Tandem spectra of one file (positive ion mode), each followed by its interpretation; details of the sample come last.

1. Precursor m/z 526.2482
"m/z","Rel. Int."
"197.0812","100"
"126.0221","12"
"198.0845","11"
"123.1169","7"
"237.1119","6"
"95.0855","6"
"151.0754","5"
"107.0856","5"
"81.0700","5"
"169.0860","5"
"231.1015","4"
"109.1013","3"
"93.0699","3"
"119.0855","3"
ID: Small ions: 123.1169 C9H15+, 95.0855 C7H11+. No confident formula. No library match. Elutes at 4.6 min.

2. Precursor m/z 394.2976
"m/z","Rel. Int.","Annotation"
"357.2704","100",""
"375.2807","61",""
"81.0701","49","C6H9+"
"159.1171","43","C12H15+"
"341.2481","37","C23H33O2+ loss of 2 H2O + NH3"
"95.0856","37","C7H11+"
"323.2363","33","C23H31O+ loss of H9NO3"
"271.1201","31",""
"157.1013","27","C12H13+"
"359.2650","27",""
"105.0701","25","C8H9+"
"160.1224","25",""
"145.1016","24","C11H13+"
"107.0868","24",""
ID: Ion formula probably C23H40NO4+. A better scan would help confirm this. Elutes at 4.7 min.

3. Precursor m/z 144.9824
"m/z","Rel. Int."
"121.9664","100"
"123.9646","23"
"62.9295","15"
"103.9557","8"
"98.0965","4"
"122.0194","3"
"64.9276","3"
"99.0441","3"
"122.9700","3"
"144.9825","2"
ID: Reads as inorganic or metal-containing ion. Elutes at 4.7 min.

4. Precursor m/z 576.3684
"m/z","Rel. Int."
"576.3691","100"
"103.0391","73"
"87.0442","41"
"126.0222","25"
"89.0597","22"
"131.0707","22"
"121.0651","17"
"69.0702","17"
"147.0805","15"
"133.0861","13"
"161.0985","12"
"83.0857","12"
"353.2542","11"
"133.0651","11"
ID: Small ions: 103.0391 C4H7O3+, 89.0597 C4H9O2+, 87.0442 C4H7O2+, 83.0857 C6H11+, 69.0702 C5H9+. Often a marker: 89.0597 (polyethylene glycol unit); isomers are possible. No confident formula. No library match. Elutes at 4.7 min.

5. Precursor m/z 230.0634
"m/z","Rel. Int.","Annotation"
"230.0635","100","C13H12NOS+ precursor"
"202.0326","12","C11H8NOS+ loss of C2H4"
"196.0937","5",""
"203.0365","2",""
"197.0836","1","C13H11NO+•"
"95.0864","1",""
"86.0973","1",""
"72.0817","1",""
"105.0713","1",""
"169.0544","1",""
"58.0661","1",""
"147.1190","1",""
"121.1028","1",""
"109.1024","1",""
ID: Ion C13H12NOS+, likely [M+H]+ of C13H11NOS; structure open. A better scan would help confirm this. Elutes at 4.7 min.
Candidates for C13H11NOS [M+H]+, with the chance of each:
- CCN1C(=O)c2cccc3c(S)ccc1c23 (in silico), p=0.18
- other, p=0.82

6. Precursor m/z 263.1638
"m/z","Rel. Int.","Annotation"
"149.0963","100","C10H13O+ loss of C6H10O2"
"150.0997","13",""
"234.0582","11",""
"224.1247","11",""
"81.0701","9","C6H9+ loss of C10H14O3"
"253.1451","8",""
"121.1015","7","C9H13+ loss of C7H10O3"
"95.0856","7","C7H11+ loss of C9H12O3"
"107.0856","6","C8H11+ loss of C8H12O3"
"233.1299","6",""
"85.0649","5","C5H9O+ loss of C11H14O2"
"182.0962","5",""
"109.1025","5",""
"215.1197","5",""
ID: Ion C16H23O3+, likely [M+H]+ of C16H22O3; structure open. Elutes at 4.7 min.

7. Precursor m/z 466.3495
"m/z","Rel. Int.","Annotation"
"413.3055","100","C27H41O3+ loss of 2 H2O + NH3"
"431.3166","58","C27H43O4+ loss of H2O + NH3"
"126.0221","54",""
"395.2950","43","C27H39O2+ loss of H9NO3"
"414.3090","38",""
"95.0856","36","C7H11+"
"107.0856","29","C8H11+"
"147.1171","28","C11H15+"
"81.0700","27","C6H9+"
"135.1172","25","C10H15+"
"161.1325","24","C12H17+"
"109.1013","24","C8H13+"
"159.1169","24","C12H15+"
"432.3199","23",""
ID: Ion formula probably C27H48NO5+. Elutes at 4.7 min.

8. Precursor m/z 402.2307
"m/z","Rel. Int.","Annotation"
"277.2158","100","C18H29O2+ loss of C2H7NO3S"
"126.0222","70","C2H8NO3S+"
"121.1014","32","C9H13+"
"81.0701","28","C6H9+"
"135.1171","26","C10H15+"
"95.0856","24","C7H11+"
"278.2191","23",""
"67.0546","19","C5H7+"
"93.0699","19","C7H9+"
"402.2311","17","C20H36NO5S+ precursor"
"107.0856","16","C8H11+"
"109.1013","14","C8H13+"
"149.1327","11","C11H17+"
"133.1015","11","C10H13+"
ID: A weak lead: FA 18:3;O amide of taurine, C20H35NO5S, [M+H]+. Elutes at 4.7 min.

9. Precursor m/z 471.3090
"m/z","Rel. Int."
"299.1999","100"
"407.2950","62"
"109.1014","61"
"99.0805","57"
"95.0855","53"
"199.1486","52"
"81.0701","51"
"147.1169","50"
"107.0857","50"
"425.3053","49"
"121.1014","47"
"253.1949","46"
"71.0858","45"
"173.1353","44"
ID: Precursor loses CH2O2 to 425.3053, CH2O2 + H2O to 407.2950. Small ions: 147.1169 C11H15+, 121.1014 C9H13+, 109.1014 C8H13+, 107.0857 C8H11+, 95.0855 C7H11+, 81.0701 C6H9+, 71.0858 C5H11+. No confident formula. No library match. Elutes at 4.8 min.

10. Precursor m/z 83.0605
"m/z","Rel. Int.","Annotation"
"56.0500","100","C3H6N+ loss of HCN"
"83.0605","36","C4H7N2+ precursor"
"71.0294","31",""
"56.9653","23",""
"60.9582","18",""
"55.0548","15",""
"80.0352","9",""
"58.9616","6",""
"72.0285","4",""
"74.0971","3",""
"57.0345","3",""
"67.0551","3",""
"73.0657","2",""
ID: Tentatively Fomepizole, Cc1cn[nH]c1 (C4H6N2, [M+H]+). A better scan would help confirm this. Elutes at 4.8 min.
Candidates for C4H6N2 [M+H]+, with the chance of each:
- Fomepizole, Cc1cn[nH]c1, p=0.62
- 4-methylimidazole, Cc1cnc[nH]1, p=0.06
- other, p=0.32

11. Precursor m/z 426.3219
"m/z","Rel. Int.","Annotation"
"355.2633","100","C24H35O2+ loss of H9NO3"
"149.0963","100","C10H13O+"
"373.2740","98","C24H37O3+ loss of 2 H2O + NH3"
"285.2419","67","C17H33O3+ loss of C7H11NO2"
"356.2667","31",""
"374.2778","31",""
"95.0856","24","C7H11+"
"81.0700","23","C6H9+"
"107.0857","19","C8H11+"
"159.1169","18","C12H15+"
"147.1170","18","C11H15+"
"286.2452","18",""
"109.1025","17",""
"161.1349","15",""
ID: [M+NH4]+ of C24H40O5; a weak lead is cholic acid, CC(CCC(=O)O)C1CCC2C3C(O)CC4CC(O)CCC4(C)C3CC(O)C12C or something close to it. Likely class: Steroids and steroid derivatives. Elutes at 4.8 min.

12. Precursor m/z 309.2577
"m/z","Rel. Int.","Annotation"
"309.2569","100","C23H33+ precursor"
"145.1014","51","C11H13+ loss of C12H20"
"149.1326","19","C11H17+ loss of C12H16"
"147.1171","9","C11H15+ loss of C12H18"
"201.1643","9","C15H21+ loss of C8H12"
"199.1484","8","C15H19+ loss of C8H14"
"95.0855","8","C7H11+"
"215.1797","8","C16H23+ loss of C7H10"
"81.0700","8","C6H9+"
"107.0856","8","C8H11+"
"161.1325","8","C12H17+ loss of C11H16"
"213.1642","8","C16H21+ loss of C7H12"
"227.1794","7","C17H23+ loss of C6H10"
"146.1048","6",""
ID: Ion formula probably C23H33+. Elutes at 4.8 min.

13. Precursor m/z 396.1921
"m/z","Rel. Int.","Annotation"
"378.1812","100","C22H24N3O3+ loss of H2O"
"379.1842","28",""
"319.1670","10","C17H23N2O4+ loss of C5H3N"
"159.1168","9","C12H15+"
"119.0838","7",""
"145.1012","7","C11H13+"
"81.0684","7",""
"304.1427","6",""
"318.1598","5","C20H20N3O+ loss of C2H6O3"
"95.0838","5",""
"133.0994","5",""
"147.1149","5",""
"348.1709","4","C21H22N3O2+ loss of CH4O2"
"109.0995","4",""
ID: Ion formula probably C22H26N3O4+. Elutes at 4.9 min.

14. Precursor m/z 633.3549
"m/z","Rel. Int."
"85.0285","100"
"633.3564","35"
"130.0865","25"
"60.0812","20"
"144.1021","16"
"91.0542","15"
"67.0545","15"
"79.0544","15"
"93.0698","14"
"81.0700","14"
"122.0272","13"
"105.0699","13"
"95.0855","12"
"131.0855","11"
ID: Small ions: 131.0855 C10H11+, 105.0699 C8H9+, 95.0855 C7H11+, 93.0698 C7H9+, 91.0542 C7H7+, 85.0285 C4H5O2+, 81.0700 C6H9+, 79.0544 C6H7+, 67.0545 C5H7+, 60.0812 C3H10N+. Often a marker: 91.0542 (benzyl or tropylium), 85.0285 (the acylcarnitine marker); isomers are possible. No confident formula. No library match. Elutes at 4.9 min.

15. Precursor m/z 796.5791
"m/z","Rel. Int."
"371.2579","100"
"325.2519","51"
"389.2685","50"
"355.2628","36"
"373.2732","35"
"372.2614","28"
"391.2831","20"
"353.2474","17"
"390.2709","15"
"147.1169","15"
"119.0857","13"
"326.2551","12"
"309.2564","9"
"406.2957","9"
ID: Small ions: 147.1169 C11H15+, 119.0857 C9H11+. No confident formula. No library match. Elutes at 4.9 min.

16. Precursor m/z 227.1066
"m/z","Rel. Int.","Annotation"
"227.1066","100","C15H15O2+ precursor"
"117.0699","37","C9H9+ loss of C6H6O2"
"149.0598","30","C9H9O2+ loss of C6H6"
"91.0542","20","C7H7+ loss of C8H8O2"
"121.0649","18","C8H9O+ loss of C7H6O"
"143.0856","10","C11H11+ loss of C4H4O2"
"167.0856","9","C13H11+ loss of C2H4O2"
"129.0700","8","C10H9+ loss of C5H6O2"
"135.0442","7","C8H7O2+ loss of C7H8"
"123.0441","6","C7H7O2+ loss of C8H8"
"212.0832","6","C14H12O2+•"
"195.0806","6","C14H11O+ loss of CH4O"
"131.0857","6","C10H11+ loss of C5H4O2"
"105.0699","4","C8H9+ loss of C7H6O2"
ID: Tentatively Pinosylvin methyl ether, COc1cc(O)cc(C=Cc2ccccc2)c1 (C15H14O2, [M+H]+). Elutes at 4.9 min.
Candidates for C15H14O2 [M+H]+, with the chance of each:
- Pinosylvin methyl ether, COc1cc(O)cc(C=Cc2ccccc2)c1, p=0.65
- C=C1C(OC)=CC(=O)C1C=Cc1ccccc1, p=0.04
- 5-methoxy-2-[(E)-2-phenylethenyl]phenol, COc1ccc(C=Cc2ccccc2)c(O)c1, p=0.03
- other, p=0.28

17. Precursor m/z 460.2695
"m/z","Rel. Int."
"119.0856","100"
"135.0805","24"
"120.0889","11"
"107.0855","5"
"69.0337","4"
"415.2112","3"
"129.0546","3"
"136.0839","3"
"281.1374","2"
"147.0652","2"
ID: Small ions: 119.0856 C9H11+. No confident formula. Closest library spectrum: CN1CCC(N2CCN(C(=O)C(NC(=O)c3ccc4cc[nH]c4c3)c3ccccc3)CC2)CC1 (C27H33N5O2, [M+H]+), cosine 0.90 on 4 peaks; too weak to name it. Elutes at 4.9 min.

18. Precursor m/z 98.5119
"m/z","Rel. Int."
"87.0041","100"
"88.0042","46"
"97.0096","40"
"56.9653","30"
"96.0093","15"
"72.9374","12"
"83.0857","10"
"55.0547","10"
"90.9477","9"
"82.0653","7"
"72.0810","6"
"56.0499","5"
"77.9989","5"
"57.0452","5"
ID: No confident formula. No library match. Elutes at 4.9 min.

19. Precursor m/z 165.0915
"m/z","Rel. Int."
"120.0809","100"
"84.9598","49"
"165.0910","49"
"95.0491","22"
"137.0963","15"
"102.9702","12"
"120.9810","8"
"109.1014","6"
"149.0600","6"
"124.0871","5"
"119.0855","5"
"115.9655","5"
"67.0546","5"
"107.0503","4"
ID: Precursor loses CO to 137.0963. Small ions: 120.0809 C8H10N+, 109.1014 C8H13+. Often a marker: 120.0809 (phenylalanine immonium); isomers are possible. No confident formula. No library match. Elutes at 4.9 min.

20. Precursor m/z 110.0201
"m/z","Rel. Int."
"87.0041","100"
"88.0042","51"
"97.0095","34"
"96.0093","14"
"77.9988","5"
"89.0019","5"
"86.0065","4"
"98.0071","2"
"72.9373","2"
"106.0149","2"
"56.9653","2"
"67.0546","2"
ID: Likely magnesium adduct ion: MgC2H4N3O+. A better scan would help confirm this. Elutes at 4.9 min.

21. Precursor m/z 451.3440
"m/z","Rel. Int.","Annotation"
"415.3211","100","C27H43O3+ loss of 2 H2O"
"95.0855","56","C7H11+"
"81.0700","46","C6H9+"
"416.3250","39",""
"109.1013","39","C8H13+"
"311.2576","36","C19H35O3+ loss of C8H12O2"
"135.1170","36","C10H15+"
"161.1347","33",""
"121.1013","32","C9H13+"
"147.1170","31","C11H15+"
"149.1325","29","C11H17+"
"215.1796","29","C16H23+"
"107.0856","28","C8H11+"
"175.1483","26","C13H19+"
ID: Ion C27H47O5+, likely [M+H]+ of C27H46O5; structure open. Elutes at 5.0 min.
Candidates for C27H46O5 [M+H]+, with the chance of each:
- 3alpha,7alpha,24-trihydroxy-5beta-cholestan-26-oic acid, CC(CCC(O)C(C)C(=O)O)C1CCC2C3C(O)CC4CC(O)CCC4(C)C3CCC12C, p=0.06
- CC(CCC(O)C(C)C(=O)O)C1CCC2C3CC(O)C4CC(O)CCC4(C)C3CCC12C, p=0.05
- CC(CCCC(CO)C(=O)O)C1CCC2C3C(O)CC4CC(O)CCC4(C)C3CCC12C (in silico), p=0.04
- other, p=0.85

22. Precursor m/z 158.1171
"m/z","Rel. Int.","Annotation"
"112.1121","100","C7H14N+ loss of CH2O2"
"86.0965","43","C5H12N+ loss of C3H4O2"
"158.1195","21","C8H16NO2+ precursor"
"102.0550","19","C4H8NO2+ loss of C4H8"
"56.0499","18","C3H6N+ loss of C5H10O2"
"117.0713","16",""
"69.0702","13","C5H9+ loss of C3H7NO2"
"128.9509","12",""
"146.9613","10",""
"113.9638","10",""
"131.9760","10",""
"130.1230","10","C7H16NO+ loss of CO"
"55.9349","9",""
"72.0811","9","C4H10N+ loss of C4H6O2"
ID: Ion C8H16NO2+, likely [M+H]+ of C8H15NO2; structure open. Elutes at 5.0 min.
Candidates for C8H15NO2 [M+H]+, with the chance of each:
- 2-methyl-4-(2-methylpropyl)-1,3-oxazolidin-5-one, CC(C)CC1NC(C)OC1=O, p=0.09
- 2-(ethenylamino)-4-methylpentanoic acid, C=CNC(CC(C)C)C(=O)O, p=0.05
- other, p=0.86

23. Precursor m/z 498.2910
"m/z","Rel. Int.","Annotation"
"165.0911","100","C10H13O2+"
"87.0441","76","C4H7O2+"
"126.0221","38","C2H8NO3S+"
"184.0737","20","C9H12O4+•"
"191.0341","15","C10H7O4+"
"104.1069","15","C5H14NO+"
"209.0448","15","C10H9O5+"
"405.1333","13",""
"166.0954","13",""
"462.2678","13","C26H40NO4S+ loss of 2 H2O"
"311.0902","13",""
"81.0700","12","C6H9+"
"337.2524","12","C24H33O+ loss of C2H11NO5S"
"185.0796","11",""
ID: Ion C26H44NO6S+, likely [M+H]+ of C26H43NO6S; structure open. A better scan would help confirm this. Elutes at 5.0 min.
Candidates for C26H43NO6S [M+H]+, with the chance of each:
- Cc1c(C)c2c(c(C)c1O)CCC(C)(CCCC(C)CCCC(C)C(=O)NCCS(=O)(=O)O)O2 (in silico), p=0.12
- other, p=0.88

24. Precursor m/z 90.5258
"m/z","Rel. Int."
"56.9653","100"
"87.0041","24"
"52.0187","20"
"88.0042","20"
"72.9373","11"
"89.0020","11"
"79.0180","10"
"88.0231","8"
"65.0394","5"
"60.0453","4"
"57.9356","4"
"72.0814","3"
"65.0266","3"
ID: No confident formula. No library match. Elutes at 5.0 min.

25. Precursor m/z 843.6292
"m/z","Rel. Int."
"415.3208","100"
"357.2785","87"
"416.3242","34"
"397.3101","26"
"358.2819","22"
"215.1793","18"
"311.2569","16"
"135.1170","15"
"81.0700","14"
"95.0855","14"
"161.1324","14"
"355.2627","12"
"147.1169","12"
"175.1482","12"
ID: Small ions: 161.1324 C12H17+, 147.1169 C11H15+, 135.1170 C10H15+, 95.0855 C7H11+, 81.0700 C6H9+. No confident formula. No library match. Elutes at 5.0 min.

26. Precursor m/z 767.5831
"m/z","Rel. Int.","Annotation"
"357.2786","100","C24H37O2+"
"358.2819","29",""
"339.2680","14","C24H35O+"
"215.1794","11","C16H23+"
"135.1169","9","C10H15+"
"81.0700","8","C6H9+"
"195.1382","8","C12H19O2+"
"149.1325","8","C11H17+"
"161.1324","7","C12H17+"
"321.2571","7","C24H33+"
"175.1482","7","C13H19+"
"221.1535","7","C14H21O2+"
"147.1169","6","C11H15+"
"121.1012","6","C9H13+"
ID: [M+H]+ of C48H78O7; a weak lead is CC(CCC(=O)OC1CCC2(C)C(CCC3C2CC(O)C2(C)C(C(C)CCC(=O)O)CCC32)C1)C1CCC2C3CCC4CC(O)CCC4(C)C3CC(O)C12C or something close to it. Elutes at 5.0 min.

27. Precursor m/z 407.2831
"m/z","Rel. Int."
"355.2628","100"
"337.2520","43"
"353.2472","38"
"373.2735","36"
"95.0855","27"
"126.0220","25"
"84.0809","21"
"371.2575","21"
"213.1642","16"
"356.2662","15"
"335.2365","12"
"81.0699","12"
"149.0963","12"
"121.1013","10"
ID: Small ions: 121.1013 C9H13+, 95.0855 C7H11+, 84.0809 C5H10N+, 81.0699 C6H9+. Often a marker: 84.0809 (lysine or pipecolate immonium); isomers are possible. No confident formula. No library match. Elutes at 5.0 min.

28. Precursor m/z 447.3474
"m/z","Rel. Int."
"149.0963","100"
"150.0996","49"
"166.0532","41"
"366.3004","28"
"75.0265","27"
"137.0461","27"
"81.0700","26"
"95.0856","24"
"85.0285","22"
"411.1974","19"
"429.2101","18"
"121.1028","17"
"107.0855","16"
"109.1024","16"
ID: The ion is C28H47O4+. A better scan would help confirm this. Some main peaks are unassigned, so the spectrum may be mixed. Elutes at 5.0 min.

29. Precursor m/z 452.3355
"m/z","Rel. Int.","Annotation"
"357.2785","100","C24H37O2+ loss of C2H9NO3"
"358.2818","30",""
"60.0448","20",""
"339.2677","14","C24H35O+ loss of C2H11NO4"
"104.1069","13",""
"215.1793","11","C16H23+"
"135.1169","11","C10H15+"
"81.0700","10","C6H9+"
"95.0855","8","C7H11+"
"221.1534","8","C14H21O2+"
"149.1325","8","C11H17+"
"161.1323","8","C12H17+"
"61.0400","7",""
"195.1381","7","C12H19O2+"
ID: [M+NH4]+ of C26H42O5; a weak lead is CC(=O)OC1CCC2(C)C(CCC3C2CC(O)C2(C)C(C(C)CCC(=O)O)CCC32)C1 or something close to it. Elutes at 5.0 min.
Candidates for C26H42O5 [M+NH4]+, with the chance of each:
- CC(=O)OC1CC2CC(O)CCC2(C)C2CCC3(C)C(C(C)CCC(=O)O)CCC3C12, p=0.11
- CC(=O)OC1CCC2(C)C(CCC3C2CC(O)C2(C)C(C(C)CCC(=O)O)CCC32)C1, p=0.10
- CC(=O)OC1CCC2(C)C(C1)CC(O)C1C2CCC2(C)C(C(C)CCC(=O)O)CCC12, p=0.09
- CC(=O)OC1CC2C(CCC3CC(O)CCC32C)C2CCC(C(C)CCC(=O)O)C12C, p=0.05
- other, p=0.65

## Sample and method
Species: Mus musculus
Mass spectrometer: Q-Exactive
Preparation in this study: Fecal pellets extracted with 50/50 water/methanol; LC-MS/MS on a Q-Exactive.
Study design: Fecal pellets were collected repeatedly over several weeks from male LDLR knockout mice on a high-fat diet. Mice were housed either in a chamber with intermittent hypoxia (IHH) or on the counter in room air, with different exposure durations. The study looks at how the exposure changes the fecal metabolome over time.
Run details: setting: On counter; latitude and longitude as deposited: 32.84 N, 117.26 W; medium: high-fat diet; time: collection 3; genotype: LDLR knockout; dose: 6 weeks; extract: 50/50 water/methanol; treatment: room air control; cage: 8; material: feces
Project: Mouse Fecal Metabolites
